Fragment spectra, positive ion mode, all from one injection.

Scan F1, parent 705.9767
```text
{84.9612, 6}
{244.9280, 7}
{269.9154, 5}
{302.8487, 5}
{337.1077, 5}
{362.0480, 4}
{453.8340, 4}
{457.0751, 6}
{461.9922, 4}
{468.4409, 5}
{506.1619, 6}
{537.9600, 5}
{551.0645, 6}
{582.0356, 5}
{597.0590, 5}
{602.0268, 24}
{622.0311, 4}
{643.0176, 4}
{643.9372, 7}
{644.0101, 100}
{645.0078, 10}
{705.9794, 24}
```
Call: Ranked ion formulas (unconfirmed): C19H22FKNO20S2+ (59% of fragment height). If right, neutral C19H22FNO20S2, [M+K]+. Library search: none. Observed at 40 s.

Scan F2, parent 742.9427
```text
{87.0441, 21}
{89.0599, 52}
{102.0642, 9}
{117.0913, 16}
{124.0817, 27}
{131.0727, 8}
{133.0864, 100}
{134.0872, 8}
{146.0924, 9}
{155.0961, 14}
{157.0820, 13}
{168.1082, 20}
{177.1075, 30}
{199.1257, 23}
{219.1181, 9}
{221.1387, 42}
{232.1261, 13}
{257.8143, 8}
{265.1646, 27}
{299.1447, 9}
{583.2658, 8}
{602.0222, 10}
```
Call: Low-mass fragments fit 146.0924 C5H12N3O2+, 117.0913 C6H13O2+, 89.0599 C4H9O2+, 87.0441 C4H7O2+. Often a marker: 89.0599 (polyethylene glycol unit); isomers are possible. Formula: undetermined. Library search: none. Observed at 251 s.

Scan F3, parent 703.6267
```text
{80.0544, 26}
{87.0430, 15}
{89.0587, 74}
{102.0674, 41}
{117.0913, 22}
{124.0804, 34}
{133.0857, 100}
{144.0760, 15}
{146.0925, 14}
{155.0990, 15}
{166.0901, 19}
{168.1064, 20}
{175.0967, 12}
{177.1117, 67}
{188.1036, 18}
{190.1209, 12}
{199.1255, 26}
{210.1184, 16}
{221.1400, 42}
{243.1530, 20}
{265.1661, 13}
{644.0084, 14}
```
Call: Low-mass fragments fit 146.0925 C5H12N3O2+, 133.0857 C6H13O3+, 117.0913 C6H13O2+. Often a marker: 133.0857 (polyethylene glycol unit); isomers are possible. Formula: undetermined. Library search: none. Observed at 258 s.

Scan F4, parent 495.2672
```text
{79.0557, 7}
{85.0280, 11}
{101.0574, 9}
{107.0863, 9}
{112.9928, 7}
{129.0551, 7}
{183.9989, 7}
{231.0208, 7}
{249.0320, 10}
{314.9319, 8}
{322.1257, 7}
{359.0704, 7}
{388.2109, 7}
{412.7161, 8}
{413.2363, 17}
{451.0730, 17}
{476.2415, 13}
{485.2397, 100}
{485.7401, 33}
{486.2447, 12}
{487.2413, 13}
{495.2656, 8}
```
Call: Low-mass fragments fit 85.0280 C4H5O2+. Formula: undetermined. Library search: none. Observed at 282 s.

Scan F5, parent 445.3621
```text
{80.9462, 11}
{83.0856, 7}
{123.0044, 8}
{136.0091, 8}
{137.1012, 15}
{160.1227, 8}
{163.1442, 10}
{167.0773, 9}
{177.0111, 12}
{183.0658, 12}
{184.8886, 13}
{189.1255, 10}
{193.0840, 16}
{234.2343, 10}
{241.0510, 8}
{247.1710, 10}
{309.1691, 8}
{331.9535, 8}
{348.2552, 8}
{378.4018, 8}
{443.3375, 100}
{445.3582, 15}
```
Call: Low-mass fragments fit 163.1442 C7H19N2O2+, 83.0856 C6H11+. Formula: undetermined. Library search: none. Observed at 546 s.

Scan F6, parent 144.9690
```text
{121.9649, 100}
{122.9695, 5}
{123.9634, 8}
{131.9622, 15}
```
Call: Likely inorganic or metal-containing ion. Observed at 567 s.

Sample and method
Organism: Homo sapiens
Mass spectrometer: impact
Time: day 2
Extract: ethanol-water (9:1)
Clinical group: healthy
Method: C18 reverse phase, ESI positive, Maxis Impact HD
Material: feces
Dataset: Malawi Legume Study
Keywords: Stool, metabolomics
